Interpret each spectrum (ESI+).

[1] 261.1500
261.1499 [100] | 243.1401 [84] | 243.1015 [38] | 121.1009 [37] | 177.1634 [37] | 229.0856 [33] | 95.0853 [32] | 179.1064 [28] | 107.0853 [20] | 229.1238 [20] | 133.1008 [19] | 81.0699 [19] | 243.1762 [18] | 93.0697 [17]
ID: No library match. No formula scored well. Mass differences fit H2O to 243.1401, CH4O to 229.1238. By mass alone: 107.0853 C8H11+, 95.0853 C7H11+, 93.0697 C7H9+, 81.0699 C6H9+. Observed at 7.3 min.

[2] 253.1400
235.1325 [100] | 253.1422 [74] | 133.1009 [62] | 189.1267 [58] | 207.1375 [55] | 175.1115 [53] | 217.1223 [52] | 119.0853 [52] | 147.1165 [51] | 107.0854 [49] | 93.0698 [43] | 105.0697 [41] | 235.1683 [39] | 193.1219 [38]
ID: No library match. No formula scored well. Observed at 5.2 min.

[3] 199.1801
143.1176 [100] "C7H15N2O+ loss of C4H8" | 199.1801 [73] "precursor" | 121.1010 [20] | 107.0853 [16] "C8H11+ loss of C3H12N2O" | 158.1537 [16] "C9H20NO+ loss of C2H3N" | 157.1009 [13] | 139.1116 [11] "C9H15O+ loss of C2H8N2" | 181.1216 [11] | 93.0697 [11] "C7H9+ loss of C4H14N2O" | 143.0855 [10] | 95.0854 [8] "C7H11+ loss of C4H12N2O" | 135.0802 [8] | 135.1165 [8] "C10H15+ loss of CH8N2O" | 100.1120 [8] "C6H14N+ loss of C5H9NO"
ID: Likely formula C11H22N2O ([M+H]+, ion C11H23N2O+). Observed at 7.6 min.

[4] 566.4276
566.4265 [100] "precursor" | 548.4161 [37] "C30H54N5O4+ loss of H2O" | 114.0913 [34] "C6H12NO+" | 209.1651 [28] "C12H21N2O+" | 322.2482 [23] "C18H32N3O2+" | 435.3326 [17] "C24H43N4O3+ loss of C6H13NO2" | 182.1900 [15] "C12H24N+" | 228.1595 [11] "C12H22NO3+" | 96.0806 [8] "C6H10N+" | 226.1911 [7] "C12H24N3O+" | 453.3435 [6] "C24H45N4O4+ loss of C6H11NO" | 135.0802 [5] "C9H11O+" | 339.2751 [5] "C18H35N4O2+" | 95.0489 [5] "C6H7O+"
ID: Tentatively O=C1CCCCCNC(=O)CCCCCNC(=O)CCCCCNC(=O)CCCCCNC(=O)CCCCCN1 (C30H55N5O5, [M+H]+). Observed at 4.8 min.
Candidates for C30H55N5O5 [M+H]+, with the chance of each: O=C1CCCCCNC(=O)CCCCCNC(=O)CCCCCNC(=O)CCCCCNC(=O)CCCCCN1, p=55%; other, p=45%

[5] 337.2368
302.2184 [100] | 337.2371 [96] "precursor" | 95.0853 [80] "C7H11+" | 109.1010 [70] "C8H13+" | 107.0853 [69] "C8H11+" | 123.1165 [68] "C9H15+" | 81.0699 [65] "C6H9+" | 319.2256 [63] "C20H31O3+ loss of H2O" | 93.0697 [61] "C7H9+" | 137.0958 [54] "C9H13O+" | 121.1009 [51] | 147.1165 [49] "C11H15+ loss of C9H18O4" | 305.2091 [46] | 119.0852 [46] "C9H11+"
ID: The ion is C20H33O4+. Observed at 10.5 min.

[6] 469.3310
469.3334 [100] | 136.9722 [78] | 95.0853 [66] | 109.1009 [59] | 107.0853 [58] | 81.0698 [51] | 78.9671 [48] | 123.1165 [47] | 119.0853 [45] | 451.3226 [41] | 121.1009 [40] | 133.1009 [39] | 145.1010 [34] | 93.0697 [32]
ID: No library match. No formula scored well. By mass alone: 123.1165 C9H15+, 119.0853 C9H11+, 109.1009 C8H13+, 107.0853 C8H11+, 95.0853 C7H11+, 93.0697 C7H9+, 81.0698 C6H9+. Observed at 11.1 min.

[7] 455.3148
455.3100 [100] "precursor" | 95.0854 [85] "C7H11+" | 109.1009 [80] "C8H13+" | 81.0698 [67] "C6H9+" | 107.0852 [64] "C8H11+" | 121.1009 [58] | 119.0851 [49] "C9H11+" | 123.1165 [48] "C9H15+" | 147.1165 [44] "C11H15+" | 159.1165 [41] | 133.1008 [40] | 135.1165 [40] "C10H15+" | 93.0696 [35] "C7H9+" | 105.0696 [34] "C8H9+"
ID: Likely formula C27H44O4 ([M+Na]+, ion C27H44NaO4+). Observed at 11.1 min.
Candidates for C27H44O4 [M+Na]+, with the chance of each: Calcitetrol, C=C1C(=CC=C2CCCC3(C)C2CCC3C(C)CCC(O)C(C)(C)O)CC(O)CC1O, p=47%; other, p=53%

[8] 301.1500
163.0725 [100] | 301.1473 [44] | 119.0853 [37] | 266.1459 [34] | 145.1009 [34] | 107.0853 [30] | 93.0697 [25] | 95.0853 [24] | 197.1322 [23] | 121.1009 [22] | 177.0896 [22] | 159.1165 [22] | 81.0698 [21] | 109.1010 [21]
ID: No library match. No formula scored well. By mass alone: 95.0853 C7H11+, 93.0697 C7H9+, 81.0698 C6H9+. Observed at 5.4 min.

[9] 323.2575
305.2457 [100] | 95.0854 [75] "C7H11+" | 109.1011 [75] "C8H13+" | 81.0699 [51] "C6H9+" | 107.0854 [49] "C8H11+" | 123.1166 [49] "C9H15+" | 121.1010 [48] | 135.1167 [47] "C10H15+ loss of C10H20O3" | 323.2583 [37] "precursor" | 98.9840 [35] | 119.0854 [33] "C9H11+" | 133.1010 [32] | 287.2361 [31] "C20H31O+ loss of 2 H2O" | 149.1324 [30] "C11H17+ loss of C9H18O3"
ID: Likely formula C20H34O3 ([M+H]+, ion C20H35O3+). Observed at 10.5 min.

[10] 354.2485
145.0856 [100] | 319.1533 [21] | 87.0439 [19] "C4H7O2+" | 319.1900 [17] | 337.1644 [17] | 301.1790 [12] | 301.1423 [11] | 273.1479 [11] | 291.1583 [11] | 117.0908 [10] "C6H13O2+" | 91.0541 [10] "C7H7+" | 107.0854 [7] "C8H11+" | 109.1010 [7] "C8H13+" | 131.0854 [6] "C10H11+"
ID: Likely formula C16H32O7 ([M+NH4]+, ion C16H36NO7+). Observed at 6.8 min.

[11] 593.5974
310.3093 [100] "C20H40NO+" | 309.3253 [30] "C20H41N2+" | 327.3362 [22] "C20H43N2O+" | 593.5964 [7] "precursor"
ID: [M+H]+ of C38H76N2O2; probably CCCCCCCCCCCCCCCCCC(=O)NCCNC(=O)CCCCCCCCCCCCCCCCC or a near isomer. Likely class: Fatty Acyls. Observed at 11.1 min.
Candidates for C38H76N2O2 [M+H]+, with the chance of each: CCCCCCCCCCCCCCCCCC(=O)NCCNC(=O)CCCCCCCCCCCCCCCCC, p=75%; other, p=25%

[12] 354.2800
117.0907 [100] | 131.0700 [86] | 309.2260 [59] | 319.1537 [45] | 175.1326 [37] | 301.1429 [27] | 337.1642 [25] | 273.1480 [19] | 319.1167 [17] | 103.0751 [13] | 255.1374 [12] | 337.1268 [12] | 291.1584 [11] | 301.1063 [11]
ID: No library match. No formula scored well. By mass alone: 131.0700 C6H11O3+, 117.0907 C6H13O2+, 103.0751 C5H11O2+. Observed at 5.4 min.

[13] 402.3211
199.1476 [100] "C15H19+" | 127.1114 [86] "C8H15O+" | 145.1008 [72] | 335.2570 [71] "C21H35O3+ loss of CH9NO2" | 317.2463 [61] "C21H33O2+ loss of CH11NO3" | 303.2307 [60] "C20H31O2+ loss of C2H13NO3" | 125.0958 [60] "C8H13O+" | 147.1165 [56] "C11H15+" | 217.1584 [56] "C15H21O+ loss of C7H23NO4" | 285.2202 [52] "C20H29O+ loss of C2H15NO4" | 338.2679 [48] "C20H36NO3+ loss of C2H8O2" | 119.0853 [46] "C9H11+" | 367.1082 [45] | 133.1008 [43]
ID: Ion formula probably C22H44NO5+. Another ion of the same compound would help confirm this. Observed at 9.9 min.

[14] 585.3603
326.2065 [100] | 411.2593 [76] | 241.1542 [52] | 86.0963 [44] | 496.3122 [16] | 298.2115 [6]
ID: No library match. No formula scored well. By mass alone: 86.0963 C5H12N+. Possible markers: 86.0963 (leucine or isoleucine immonium). Observed at 5.8 min.

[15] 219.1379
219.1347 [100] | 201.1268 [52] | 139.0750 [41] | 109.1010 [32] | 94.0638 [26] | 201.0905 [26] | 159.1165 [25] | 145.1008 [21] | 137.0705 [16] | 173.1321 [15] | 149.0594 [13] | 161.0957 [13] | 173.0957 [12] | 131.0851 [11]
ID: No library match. Formula candidates: C14H19O2+ (score 0.91, explains 75%). If C14H19O2+: fragment formulas: 201.1268 C14H17O+, 173.1321 C13H17+, 173.0957 C12H13O+, 161.0957 C11H13O+, 149.0594 C9H9O2+, 139.0750 C8H11O2+, 131.0851 C10H11+, 109.1010 C8H13+. Mass differences fit H2O to 201.1268, CH2O2 to 173.1321, C2H6O to 173.0957. Observed at 8.4 min.

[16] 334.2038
317.1771 [100] "C16H29O4S+ loss of NH3" | 299.1662 [87] "C16H27O3S+ loss of H2O + NH3" | 271.1717 [62] "C15H27O2S+ loss of CH5NO2" | 205.1946 [27] "C15H25+ loss of CH7NO4S" | 281.1550 [9] | 95.0853 [7] "C7H11+" | 109.1009 [6] "C8H13+" | 334.2042 [6] "precursor" | 316.1950 [5] | 135.1163 [5] "C10H15+ loss of C6H17NO4S" | 107.0853 [5] "C8H11+" | 121.1009 [5] | 123.1166 [4] "C9H15+" | 149.1322 [4] "C11H17+ loss of C5H15NO4S"
ID: Ion formula probably C16H32NO4S+. Observed at 8.7 min.

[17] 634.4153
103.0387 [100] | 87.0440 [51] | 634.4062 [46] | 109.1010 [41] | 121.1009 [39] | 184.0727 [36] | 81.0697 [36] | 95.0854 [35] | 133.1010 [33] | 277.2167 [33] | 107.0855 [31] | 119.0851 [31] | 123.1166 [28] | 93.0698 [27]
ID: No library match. Formula candidates: C32H60NO11+ (score 0.77, explains 95%). If C32H60NO11+: assigned ions: 123.1166 C9H15+, 119.0851 C9H11+, 109.1010 C8H13+, 107.0855 C8H11+, 103.0387 C4H7O3+, 95.0854 C7H11+, 93.0698 C7H9+, 87.0440 C4H7O2+, 81.0697 C6H9+. Observed at 10.4 min.

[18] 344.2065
309.1682 [100] "C17H25O5+ loss of H2O + NH3" | 183.1012 [96] "C10H15O3+ loss of C7H15NO3" | 309.2050 [90] | 291.1582 [84] "C17H23O4+ loss of 2 H2O + NH3" | 291.1942 [79] | 273.1840 [64] | 327.1791 [63] "C17H27O6+ loss of NH3" | 273.1477 [57] "C17H21O3+ loss of H9NO3" | 245.1531 [46] "C16H21O2+ loss of CH9NO4" | 263.1634 [43] "C16H23O3+ loss of CH7NO3" | 277.1426 [36] "C16H21O4+ loss of CH9NO2" | 295.1529 [34] "C16H23O5+ loss of CH7NO" | 123.0802 [33] "C8H11O+" | 249.1481 [33] "C15H21O3+ loss of C2H9NO3"
ID: Likely formula C17H26O6 ([M+NH4]+, ion C17H30NO6+). Observed at 6.7 min.

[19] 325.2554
325.2550 [100] "precursor" | 95.0853 [12] "C7H11+" | 109.1010 [11] "C8H13+" | 123.1165 [9] "C9H15+" | 81.0698 [9] "C6H9+" | 137.1321 [6] "C10H17+ loss of C10H20OS" | 97.1010 [5] "C7H13+" | 149.1320 [5] "C11H17+ loss of C9H20OS" | 83.0855 [5] "C6H11+" | 107.0852 [4] "C8H11+" | 121.1009 [4] | 135.1165 [3] "C10H15+ loss of C10H22OS" | 163.1476 [3] "C12H19+ loss of C8H18OS" | 151.1482 [3] "C11H19+ loss of C9H18OS"
ID: Ion formula probably C20H37OS+. Observed at 11.1 min.

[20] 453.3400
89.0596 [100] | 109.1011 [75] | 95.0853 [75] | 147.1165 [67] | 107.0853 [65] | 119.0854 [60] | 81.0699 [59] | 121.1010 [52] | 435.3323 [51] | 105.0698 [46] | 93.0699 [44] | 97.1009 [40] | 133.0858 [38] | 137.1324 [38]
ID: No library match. Formula candidates: C23H49O8+ (score 0.58, explains 95%). The first would be C23H48O8 as [M+H]+. If C23H49O8+: fragment formulas: 147.1165 C11H15+, 137.1324 C10H17+, 119.0854 C9H11+, 109.1011 C8H13+, 107.0853 C8H11+, 105.0698 C8H9+, 97.1009 C7H13+, 95.0853 C7H11+, 93.0699 C7H9+, 89.0596 C4H9O2+, 81.0699 C6H9+. Observed at 11.3 min.

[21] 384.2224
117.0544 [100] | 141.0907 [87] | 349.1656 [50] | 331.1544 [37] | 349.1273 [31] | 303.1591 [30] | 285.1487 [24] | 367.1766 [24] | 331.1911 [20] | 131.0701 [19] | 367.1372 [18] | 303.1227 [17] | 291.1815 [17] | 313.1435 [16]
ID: Likely formula C16H30O9 ([M+NH4]+, ion C16H34NO9+). Much of the strong signal is not assigned to this ion. Observed at 5.5 min.

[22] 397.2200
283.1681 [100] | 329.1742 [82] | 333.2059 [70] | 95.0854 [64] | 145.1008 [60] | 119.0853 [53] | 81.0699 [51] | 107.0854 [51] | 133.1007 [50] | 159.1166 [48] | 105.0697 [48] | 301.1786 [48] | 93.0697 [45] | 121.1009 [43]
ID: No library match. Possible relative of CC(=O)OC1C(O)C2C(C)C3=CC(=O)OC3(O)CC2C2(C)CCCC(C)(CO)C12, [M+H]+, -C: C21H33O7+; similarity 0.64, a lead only. No formula scored well. By mass alone: 119.0853 C9H11+, 107.0854 C8H11+, 105.0697 C8H9+, 95.0854 C7H11+, 93.0697 C7H9+, 81.0699 C6H9+. Observed at 7.5 min.

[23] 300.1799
265.1427 [100] "C15H21O4+ loss of H2O + NH3" | 247.1323 [58] "C15H19O3+ loss of 2 H2O + NH3" | 283.1524 [52] "C15H23O5+ loss of NH3" | 219.1376 [42] "C14H19O2+ loss of CH7NO3" | 205.1219 [26] "C13H17O2+ loss of C2H9NO3" | 223.1324 [24] "C13H19O3+ loss of C2H7NO2" | 201.1269 [20] "C14H17O+ loss of CH9NO4" | 99.0439 [18] "C5H7O2+" | 229.1219 [18] "C15H17O2+ loss of H9NO3" | 257.0551 [17] | 237.1482 [16] "C14H21O3+ loss of CH5NO2" | 159.1166 [14] | 229.0606 [13] | 187.1113 [12] "C13H15O+ loss of C2H11NO4"
ID: Likely formula C15H22O5 ([M+NH4]+, ion C15H26NO5+). A better scan would help confirm this. Observed at 5.8 min.

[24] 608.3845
143.0700 [100] "C7H11O3+" | 89.0596 [99] "C4H9O2+" | 99.0439 [62] "C5H7O2+" | 87.0440 [52] "C4H7O2+" | 133.0857 [51] | 125.0595 [37] "C7H9O2+" | 265.1426 [35] "C15H21O4+" | 495.2797 [31] "C23H43O11+ loss of C3H15NO3" | 229.1226 [25] "C15H17O2+" | 608.3886 [21] "precursor" | 101.0596 [20] "C5H9O2+" | 103.0753 [20] "C5H11O2+" | 113.0593 [17] "C6H9O2+" | 309.1683 [15] "C17H25O5+"
ID: Likely formula C26H54O14 ([M+NH4]+, ion C26H58NO14+). Observed at 6.0 min.
Candidates for C26H54O14 [M+NH4]+, with the chance of each: HO-PEG13-OH, OCCOCCOCCOCCOCCOCCOCCOCCOCCOCCOCCOCCOCCO, p=17%; other, p=83%

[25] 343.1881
325.2184 [100] | 343.1886 [48] "precursor" | 297.2234 [38] | 95.0852 [34] "C7H11+" | 109.1009 [32] "C8H13+" | 325.1794 [31] | 81.0698 [25] "C6H9+" | 123.1165 [23] "C9H15+" | 107.0853 [21] "C8H11+" | 121.1008 [19] | 135.1163 [17] "C10H15+" | 93.0697 [16] "C7H9+" | 133.1008 [14] | 119.0852 [14] "C9H11+"
ID: The ion is C19H28NaO4+. Another ion of the same compound would help confirm this. Observed at 9.4 min.

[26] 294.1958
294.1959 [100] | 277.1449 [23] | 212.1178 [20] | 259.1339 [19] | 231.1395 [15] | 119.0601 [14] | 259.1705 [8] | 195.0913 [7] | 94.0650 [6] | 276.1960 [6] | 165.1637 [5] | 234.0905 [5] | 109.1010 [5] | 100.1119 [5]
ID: Likely formula C19H23N3 ([M+H]+, ion C19H24N3+). Observed at 7.7 min.

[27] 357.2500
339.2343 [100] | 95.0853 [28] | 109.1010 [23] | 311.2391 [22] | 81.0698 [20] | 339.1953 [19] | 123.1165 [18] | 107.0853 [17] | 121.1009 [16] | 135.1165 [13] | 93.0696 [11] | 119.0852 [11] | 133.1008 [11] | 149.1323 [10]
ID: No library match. No formula scored well. By mass alone: 149.1323 C11H17+, 135.1165 C10H15+, 123.1165 C9H15+, 119.0852 C9H11+, 109.1010 C8H13+, 107.0853 C8H11+, 95.0853 C7H11+, 93.0696 C7H9+, 81.0698 C6H9+. Observed at 9.8 min.

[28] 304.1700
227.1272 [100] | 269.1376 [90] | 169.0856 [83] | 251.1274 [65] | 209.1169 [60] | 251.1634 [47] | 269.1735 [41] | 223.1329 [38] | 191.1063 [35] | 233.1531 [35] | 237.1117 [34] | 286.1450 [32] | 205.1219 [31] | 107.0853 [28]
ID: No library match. No formula scored well. By mass alone: 169.0856 C9H13O3+, 107.0853 C8H11+. Observed at 6.1 min.

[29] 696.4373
87.0440 [100] "C4H7O2+" | 89.0596 [54] "C4H9O2+" | 113.0595 [39] "C6H9O2+" | 133.0857 [33] | 131.0701 [12] "C6H11O3+" | 95.0489 [7] "C6H7O+" | 177.1119 [7] "C8H17O4+" | 117.0908 [6] "C6H13O2+" | 157.0858 [5] "C8H13O3+" | 175.0963 [5] "C8H15O4+"
ID: Tentatively HO-PEG15-OH, OCCOCCOCCOCCOCCOCCOCCOCCOCCOCCOCCOCCOCCOCCOCCO (C30H62O16, [M+NH4]+). Observed at 5.5 min.
Candidates for C30H62O16 [M+NH4]+, with the chance of each: HO-PEG15-OH, OCCOCCOCCOCCOCCOCCOCCOCCOCCOCCOCCOCCOCCOCCOCCO, p=54%; COC(COCCOCCOCCOCCOCCOCCOCCOCCOCCOCCOCCOCCOCCO)OC (in silico), p=3%; other, p=43%
